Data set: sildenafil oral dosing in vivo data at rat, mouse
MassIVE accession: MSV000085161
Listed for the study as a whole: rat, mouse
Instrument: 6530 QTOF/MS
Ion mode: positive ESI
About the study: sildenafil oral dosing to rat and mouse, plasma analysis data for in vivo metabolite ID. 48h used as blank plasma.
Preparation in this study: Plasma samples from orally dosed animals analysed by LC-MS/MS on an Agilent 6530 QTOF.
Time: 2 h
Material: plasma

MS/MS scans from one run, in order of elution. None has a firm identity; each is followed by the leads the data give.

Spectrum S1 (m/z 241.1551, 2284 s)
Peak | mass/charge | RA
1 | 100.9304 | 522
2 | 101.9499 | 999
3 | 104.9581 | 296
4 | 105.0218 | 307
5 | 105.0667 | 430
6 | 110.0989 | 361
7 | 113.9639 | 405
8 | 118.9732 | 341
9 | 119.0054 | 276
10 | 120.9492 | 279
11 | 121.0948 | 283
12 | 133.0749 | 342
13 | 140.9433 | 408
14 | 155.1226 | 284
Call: Best ion formula, uncertain: C12H21N2O3+. This scan alone may not settle the call. Much of the strong signal is not assigned to this ion.

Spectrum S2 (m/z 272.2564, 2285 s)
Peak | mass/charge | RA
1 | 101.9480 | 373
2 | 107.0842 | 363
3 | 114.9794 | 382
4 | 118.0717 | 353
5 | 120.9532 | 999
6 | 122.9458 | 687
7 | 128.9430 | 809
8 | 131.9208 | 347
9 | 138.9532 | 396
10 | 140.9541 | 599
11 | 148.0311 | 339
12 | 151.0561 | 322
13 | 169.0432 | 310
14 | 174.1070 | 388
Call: Formula: undetermined. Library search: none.

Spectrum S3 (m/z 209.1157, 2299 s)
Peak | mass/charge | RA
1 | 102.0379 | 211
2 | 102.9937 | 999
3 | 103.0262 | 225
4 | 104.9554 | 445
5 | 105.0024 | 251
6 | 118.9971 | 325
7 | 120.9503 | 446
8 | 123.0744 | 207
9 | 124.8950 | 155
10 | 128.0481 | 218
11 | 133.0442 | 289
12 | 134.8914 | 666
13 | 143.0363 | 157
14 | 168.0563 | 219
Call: Formula: undetermined. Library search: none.

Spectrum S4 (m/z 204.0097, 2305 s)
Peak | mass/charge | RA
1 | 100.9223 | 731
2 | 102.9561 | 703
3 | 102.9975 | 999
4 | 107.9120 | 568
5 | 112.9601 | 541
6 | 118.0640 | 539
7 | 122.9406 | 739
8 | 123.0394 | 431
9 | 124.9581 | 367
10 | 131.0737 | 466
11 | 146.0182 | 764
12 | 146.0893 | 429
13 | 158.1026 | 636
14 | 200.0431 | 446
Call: Formula: undetermined. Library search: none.

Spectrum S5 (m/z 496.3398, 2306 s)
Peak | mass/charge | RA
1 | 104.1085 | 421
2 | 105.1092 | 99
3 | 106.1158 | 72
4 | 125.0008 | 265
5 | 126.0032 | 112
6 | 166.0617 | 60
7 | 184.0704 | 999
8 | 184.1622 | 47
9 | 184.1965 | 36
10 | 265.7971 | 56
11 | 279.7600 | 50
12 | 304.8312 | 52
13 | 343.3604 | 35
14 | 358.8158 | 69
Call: Composition C24H51NO7P+; not identified further.

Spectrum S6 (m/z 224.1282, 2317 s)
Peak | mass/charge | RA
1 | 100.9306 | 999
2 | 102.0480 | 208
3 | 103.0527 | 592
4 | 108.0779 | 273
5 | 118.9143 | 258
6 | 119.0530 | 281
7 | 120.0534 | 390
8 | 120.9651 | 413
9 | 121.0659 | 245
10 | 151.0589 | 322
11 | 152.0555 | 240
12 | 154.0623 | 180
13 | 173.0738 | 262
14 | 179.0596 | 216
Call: Best ion formula, uncertain: C12H18NO3+. Much of the strong signal is not assigned to this ion.

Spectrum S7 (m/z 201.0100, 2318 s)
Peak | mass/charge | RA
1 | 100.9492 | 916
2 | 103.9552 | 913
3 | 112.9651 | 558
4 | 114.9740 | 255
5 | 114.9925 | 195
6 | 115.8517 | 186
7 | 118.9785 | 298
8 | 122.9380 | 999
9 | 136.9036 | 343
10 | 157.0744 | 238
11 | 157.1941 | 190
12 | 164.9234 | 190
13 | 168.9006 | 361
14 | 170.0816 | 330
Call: Reads as inorganic or metal-containing ion.

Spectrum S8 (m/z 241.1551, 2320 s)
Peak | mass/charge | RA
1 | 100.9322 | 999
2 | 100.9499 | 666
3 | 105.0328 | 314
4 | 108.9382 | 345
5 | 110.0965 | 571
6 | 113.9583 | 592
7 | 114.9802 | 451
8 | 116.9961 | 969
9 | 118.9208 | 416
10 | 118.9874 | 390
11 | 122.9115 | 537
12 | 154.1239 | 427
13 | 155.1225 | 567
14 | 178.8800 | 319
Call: Fragments with one fitting formula: 110.0965 C7H12N+. Formula: undetermined. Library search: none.

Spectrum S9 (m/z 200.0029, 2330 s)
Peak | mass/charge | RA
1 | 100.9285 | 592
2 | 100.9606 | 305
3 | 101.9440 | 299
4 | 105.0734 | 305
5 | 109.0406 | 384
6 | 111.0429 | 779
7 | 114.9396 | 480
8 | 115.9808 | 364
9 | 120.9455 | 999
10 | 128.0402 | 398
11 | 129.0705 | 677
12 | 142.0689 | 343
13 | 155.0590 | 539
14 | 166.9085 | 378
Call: Formula: undetermined. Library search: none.

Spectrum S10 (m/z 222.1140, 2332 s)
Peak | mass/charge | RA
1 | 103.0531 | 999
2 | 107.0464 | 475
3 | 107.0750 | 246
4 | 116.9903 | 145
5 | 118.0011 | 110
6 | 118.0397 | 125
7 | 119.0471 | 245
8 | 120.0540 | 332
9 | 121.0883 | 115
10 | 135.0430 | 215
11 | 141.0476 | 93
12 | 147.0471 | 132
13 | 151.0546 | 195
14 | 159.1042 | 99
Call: Fragments with one fitting formula: 151.0546 C12H7+. Formula: undetermined. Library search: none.

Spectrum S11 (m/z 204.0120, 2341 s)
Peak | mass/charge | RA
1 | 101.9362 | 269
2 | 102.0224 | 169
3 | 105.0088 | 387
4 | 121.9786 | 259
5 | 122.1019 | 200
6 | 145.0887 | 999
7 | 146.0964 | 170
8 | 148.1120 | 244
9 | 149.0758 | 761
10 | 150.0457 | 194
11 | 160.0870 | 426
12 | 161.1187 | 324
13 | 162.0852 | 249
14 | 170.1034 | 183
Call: Formula: undetermined. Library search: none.

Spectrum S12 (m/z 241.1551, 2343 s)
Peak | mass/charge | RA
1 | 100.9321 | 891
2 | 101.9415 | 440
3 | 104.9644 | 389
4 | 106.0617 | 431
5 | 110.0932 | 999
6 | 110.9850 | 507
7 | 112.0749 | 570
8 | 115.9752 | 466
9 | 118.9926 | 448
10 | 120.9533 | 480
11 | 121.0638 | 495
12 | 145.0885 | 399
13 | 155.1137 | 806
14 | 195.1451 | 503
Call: Best ion formula, uncertain: C12H21N2O3+. This scan alone may not settle the call. Much of the strong signal is not assigned to this ion.

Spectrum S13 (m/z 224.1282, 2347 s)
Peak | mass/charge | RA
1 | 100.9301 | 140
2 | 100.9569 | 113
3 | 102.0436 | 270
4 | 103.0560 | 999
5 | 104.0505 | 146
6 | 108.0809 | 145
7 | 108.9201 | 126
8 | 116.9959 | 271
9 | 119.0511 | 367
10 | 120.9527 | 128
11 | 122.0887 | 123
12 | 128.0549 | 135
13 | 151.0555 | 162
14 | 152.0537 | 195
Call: Best ion formula, uncertain: C12H18NO3+. Much of the strong signal is not assigned to this ion.

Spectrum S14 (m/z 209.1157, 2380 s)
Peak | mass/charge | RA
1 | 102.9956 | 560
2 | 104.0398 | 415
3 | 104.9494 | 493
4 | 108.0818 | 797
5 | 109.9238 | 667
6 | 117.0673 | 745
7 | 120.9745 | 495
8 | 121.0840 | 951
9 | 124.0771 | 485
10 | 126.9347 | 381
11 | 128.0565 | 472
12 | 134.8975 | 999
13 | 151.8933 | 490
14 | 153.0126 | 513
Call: Formula: undetermined. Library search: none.

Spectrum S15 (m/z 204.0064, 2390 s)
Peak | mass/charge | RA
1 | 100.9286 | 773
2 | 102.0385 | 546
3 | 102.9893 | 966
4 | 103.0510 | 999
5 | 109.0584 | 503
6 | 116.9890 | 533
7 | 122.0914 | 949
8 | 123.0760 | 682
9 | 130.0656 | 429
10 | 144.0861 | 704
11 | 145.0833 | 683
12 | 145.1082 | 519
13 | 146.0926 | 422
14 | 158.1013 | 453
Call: Formula: undetermined. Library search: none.

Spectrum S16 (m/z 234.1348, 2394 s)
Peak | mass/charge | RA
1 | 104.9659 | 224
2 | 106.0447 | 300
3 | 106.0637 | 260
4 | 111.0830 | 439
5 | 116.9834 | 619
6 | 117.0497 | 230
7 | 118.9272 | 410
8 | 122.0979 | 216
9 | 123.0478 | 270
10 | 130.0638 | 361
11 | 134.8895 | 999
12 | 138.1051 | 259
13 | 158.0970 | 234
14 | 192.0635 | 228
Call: Formula: undetermined. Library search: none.

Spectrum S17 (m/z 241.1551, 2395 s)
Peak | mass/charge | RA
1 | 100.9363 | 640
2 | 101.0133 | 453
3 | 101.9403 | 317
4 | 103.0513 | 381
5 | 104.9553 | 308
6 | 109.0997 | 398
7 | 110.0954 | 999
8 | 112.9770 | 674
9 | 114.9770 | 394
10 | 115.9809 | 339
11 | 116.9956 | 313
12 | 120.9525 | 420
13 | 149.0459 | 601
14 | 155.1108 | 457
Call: Best ion formula, uncertain: C12H21N2O3+. This scan alone may not settle the call. Much of the strong signal is not assigned to this ion.

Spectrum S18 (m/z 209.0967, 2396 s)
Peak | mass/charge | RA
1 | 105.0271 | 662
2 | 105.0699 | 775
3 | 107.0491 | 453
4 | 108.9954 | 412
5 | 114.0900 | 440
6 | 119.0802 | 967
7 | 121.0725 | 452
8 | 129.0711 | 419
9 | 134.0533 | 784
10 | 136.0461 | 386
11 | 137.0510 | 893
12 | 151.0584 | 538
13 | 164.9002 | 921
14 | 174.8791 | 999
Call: Formula: undetermined. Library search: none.
